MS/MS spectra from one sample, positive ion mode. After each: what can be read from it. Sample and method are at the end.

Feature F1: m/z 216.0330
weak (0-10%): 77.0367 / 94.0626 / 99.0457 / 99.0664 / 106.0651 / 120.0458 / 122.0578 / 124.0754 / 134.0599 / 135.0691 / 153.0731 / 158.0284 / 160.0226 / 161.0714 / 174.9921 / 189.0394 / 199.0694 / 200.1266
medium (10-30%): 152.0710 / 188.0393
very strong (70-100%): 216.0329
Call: Mass differences fit CO to 188.0393. Ion C8H10NO4S+, likely [M+H]+ of C8H9NO4S; structure open. Retention 52 s.

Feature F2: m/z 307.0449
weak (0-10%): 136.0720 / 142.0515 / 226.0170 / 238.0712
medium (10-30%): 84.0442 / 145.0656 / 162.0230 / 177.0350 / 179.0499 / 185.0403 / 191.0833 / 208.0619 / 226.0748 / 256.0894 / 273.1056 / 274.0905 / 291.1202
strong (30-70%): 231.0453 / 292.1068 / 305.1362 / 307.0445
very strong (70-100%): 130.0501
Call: By mass alone: 130.0501 C5H8NO3+, 84.0442 C4H6NO+. Often a marker: 84.0442 (glutamate or glutamine fragment); isomers are possible. Retention 17 s.

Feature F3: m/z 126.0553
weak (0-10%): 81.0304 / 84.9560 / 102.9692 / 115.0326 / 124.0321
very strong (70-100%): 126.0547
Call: Ion formula probably C6H8NO2+. Retention 42 s.

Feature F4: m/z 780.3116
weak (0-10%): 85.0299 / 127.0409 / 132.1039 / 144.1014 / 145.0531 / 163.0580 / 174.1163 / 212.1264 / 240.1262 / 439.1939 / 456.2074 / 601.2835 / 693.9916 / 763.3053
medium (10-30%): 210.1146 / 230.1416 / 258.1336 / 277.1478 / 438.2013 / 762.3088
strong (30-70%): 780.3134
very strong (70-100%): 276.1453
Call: Ion C30H54NO22+, likely [M+H]+ of C30H53NO22; structure open. Likely class: Organooxygen compounds. Retention 41 s.

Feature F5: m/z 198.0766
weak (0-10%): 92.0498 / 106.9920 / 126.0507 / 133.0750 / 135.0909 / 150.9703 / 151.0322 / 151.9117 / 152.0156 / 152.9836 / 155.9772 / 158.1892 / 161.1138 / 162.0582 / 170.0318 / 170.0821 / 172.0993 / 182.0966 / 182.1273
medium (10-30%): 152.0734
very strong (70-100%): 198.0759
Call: Mass differences fit CO to 170.0821. Ion formula probably C9H12NO4+. This scan alone may not settle the call. Retention 36 s.

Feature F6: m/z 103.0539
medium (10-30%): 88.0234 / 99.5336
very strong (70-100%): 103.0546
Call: Ion formula probably C8H7+. This scan alone may not settle the call. Retention 48 s.

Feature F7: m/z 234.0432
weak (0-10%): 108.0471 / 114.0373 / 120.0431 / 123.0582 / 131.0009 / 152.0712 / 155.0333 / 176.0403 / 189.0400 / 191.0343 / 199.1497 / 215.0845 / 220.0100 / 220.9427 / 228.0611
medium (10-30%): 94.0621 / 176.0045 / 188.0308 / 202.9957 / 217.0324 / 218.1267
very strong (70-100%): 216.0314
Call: Ion formula probably C8H12NO5S+. This ion alone may not settle the call. Retention 52 s.

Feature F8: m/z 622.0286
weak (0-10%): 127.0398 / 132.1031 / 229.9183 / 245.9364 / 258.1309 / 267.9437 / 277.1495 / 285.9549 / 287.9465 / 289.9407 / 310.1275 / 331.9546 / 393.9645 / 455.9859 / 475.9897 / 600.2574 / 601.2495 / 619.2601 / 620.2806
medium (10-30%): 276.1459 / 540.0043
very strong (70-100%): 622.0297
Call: By mass alone: 132.1031 C6H14NO2+. Retention 32 s.

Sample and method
Species: Mus musculus
Mass spectrometer: maXis
Sample metadata: material: liver; treatment: poly I:C, no Streptococcus
Data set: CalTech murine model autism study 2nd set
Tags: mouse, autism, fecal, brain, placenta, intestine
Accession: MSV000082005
